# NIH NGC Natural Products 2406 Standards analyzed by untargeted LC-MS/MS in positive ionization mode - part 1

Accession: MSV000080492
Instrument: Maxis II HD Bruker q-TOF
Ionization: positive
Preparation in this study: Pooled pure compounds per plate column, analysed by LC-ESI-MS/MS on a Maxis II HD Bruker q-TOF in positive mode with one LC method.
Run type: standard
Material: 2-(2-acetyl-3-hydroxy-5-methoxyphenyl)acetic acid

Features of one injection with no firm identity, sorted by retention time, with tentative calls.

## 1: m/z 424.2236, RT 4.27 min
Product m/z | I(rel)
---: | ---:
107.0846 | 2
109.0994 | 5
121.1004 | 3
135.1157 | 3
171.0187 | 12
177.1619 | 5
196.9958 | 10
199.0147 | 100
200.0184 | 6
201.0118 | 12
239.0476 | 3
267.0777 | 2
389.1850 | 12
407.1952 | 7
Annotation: Precursor loses H2O + NH3 to 389.1850. [M+NH4]+ of C23H31ClO4, probably Ilicicolin C, CC(=CCc1c(O)c(Cl)c(C)c(C=O)c1O)CCC1(C)C(C)CCC(=O)C1C. Class: Organooxygen compounds. Confidence 0.80.
Structure candidates for C23H31ClO4 [M+NH4]+, most likely first: Ilicicolin C, CC(=CCc1c(O)c(Cl)c(C)c(C=O)c1O)CCC1(C)C(C)CCC(=O)C1C: 0.80 | CC(=CCc1c(O)c(Cl)c(C)c(C=O)c1O)CCC1(C)CCC(C)C(=O)C1C: 0.07 | not listed: 0.13

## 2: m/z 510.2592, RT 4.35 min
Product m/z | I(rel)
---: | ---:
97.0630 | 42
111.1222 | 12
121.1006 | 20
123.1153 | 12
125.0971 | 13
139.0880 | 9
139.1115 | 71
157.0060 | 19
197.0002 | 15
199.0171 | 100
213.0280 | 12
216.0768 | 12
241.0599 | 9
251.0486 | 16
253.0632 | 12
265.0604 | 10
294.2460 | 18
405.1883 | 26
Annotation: Tentative composition C27H41ClNO6+. Confidence 0.59.

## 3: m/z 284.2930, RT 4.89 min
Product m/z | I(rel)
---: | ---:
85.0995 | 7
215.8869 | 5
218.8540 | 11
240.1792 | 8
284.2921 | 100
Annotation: Tentative composition C18H38NO+.
